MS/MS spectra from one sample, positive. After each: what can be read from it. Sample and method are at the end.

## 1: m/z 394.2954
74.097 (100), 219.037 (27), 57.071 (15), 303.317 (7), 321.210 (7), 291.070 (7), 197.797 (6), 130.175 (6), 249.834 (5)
Tentative composition C23H40NO4+. It comes off at 511 s.
Annotated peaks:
  57.071 = C4H9+
  74.097 = C4H12N+

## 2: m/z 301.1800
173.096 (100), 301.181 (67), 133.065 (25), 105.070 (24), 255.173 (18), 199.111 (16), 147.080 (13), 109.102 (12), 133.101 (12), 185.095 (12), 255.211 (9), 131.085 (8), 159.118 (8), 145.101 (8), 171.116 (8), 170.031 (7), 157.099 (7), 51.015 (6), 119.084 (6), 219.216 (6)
[M+H]+ of C19H24O3; a weak lead is Angustanoic acid G, CC(=O)c1ccc2c(c1)CCC1C(C)(C(=O)O)CCCC21C or something close to it. Class: Prenol lipids. It comes off at 563 s.
Ranked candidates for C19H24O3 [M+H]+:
  Angustanoic acid G, CC(=O)c1ccc2c(c1)CCC1C(C)(C(=O)O)CCCC21C: 0.39
  COC(=O)C1(C)CCCC2(C)c3cc(C)ccc3C(=O)CC12: 0.06
  something else: 0.55
Annotated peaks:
  105.070 = C8H9+ loss of C11H16O3
  109.102 = C8H13+ loss of C11H12O3
  131.085 = C10H11+ loss of C9H14O3
  133.065 = C9H9O+ loss of C10H16O2
  133.101 = C10H13+ loss of C9H12O3
  145.101 = C11H13+ loss of C8H12O3
  147.080 = C10H11O+ loss of C9H14O2
  159.118 = C12H15+ loss of C7H10O3
  173.096 = C12H13O+ loss of C7H12O2
  199.111 = C14H15O+ loss of C5H10O2
  301.181 = C19H25O3+ (precursor)

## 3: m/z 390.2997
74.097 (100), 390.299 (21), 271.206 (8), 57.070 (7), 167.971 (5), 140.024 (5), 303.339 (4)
Tentative composition C24H40NO3+. It comes off at 593 s.
Annotated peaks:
  57.070 = C4H9+
  74.097 = C4H12N+
  271.206 = C19H27O+ loss of C5H13NO2
  390.299 = C24H40NO3+ (precursor)

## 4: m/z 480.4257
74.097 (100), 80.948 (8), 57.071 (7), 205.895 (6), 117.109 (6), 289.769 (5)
By mass alone: 74.097 C4H12N+, 57.071 C4H9+. Formula: undetermined. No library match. It comes off at 632 s.

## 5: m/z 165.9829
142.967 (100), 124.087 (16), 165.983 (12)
Likely inorganic or metal-containing ion. It comes off at 714 s.

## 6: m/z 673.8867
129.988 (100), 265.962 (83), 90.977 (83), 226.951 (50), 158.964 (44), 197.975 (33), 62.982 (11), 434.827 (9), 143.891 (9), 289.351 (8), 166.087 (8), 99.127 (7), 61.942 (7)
Likely inorganic or metal-containing ion. It comes off at 837 s.

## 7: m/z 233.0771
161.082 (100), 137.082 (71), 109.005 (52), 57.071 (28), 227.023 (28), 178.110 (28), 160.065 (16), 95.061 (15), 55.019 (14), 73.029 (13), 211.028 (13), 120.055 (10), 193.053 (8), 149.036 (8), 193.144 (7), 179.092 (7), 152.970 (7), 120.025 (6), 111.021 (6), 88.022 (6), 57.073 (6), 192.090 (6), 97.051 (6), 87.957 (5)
By mass alone: 161.082 C8H9N4+, 137.082 C6H9N4+, 120.055 C6H6N3+, 97.051 C3H5N4+, 95.061 C5H7N2+, 73.029 C3H5O2+, 55.019 C3H3O+. Formula: undetermined. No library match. It comes off at 958 s.

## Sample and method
Instrument: Q Exactive HF
This injection: run type: blank
Project: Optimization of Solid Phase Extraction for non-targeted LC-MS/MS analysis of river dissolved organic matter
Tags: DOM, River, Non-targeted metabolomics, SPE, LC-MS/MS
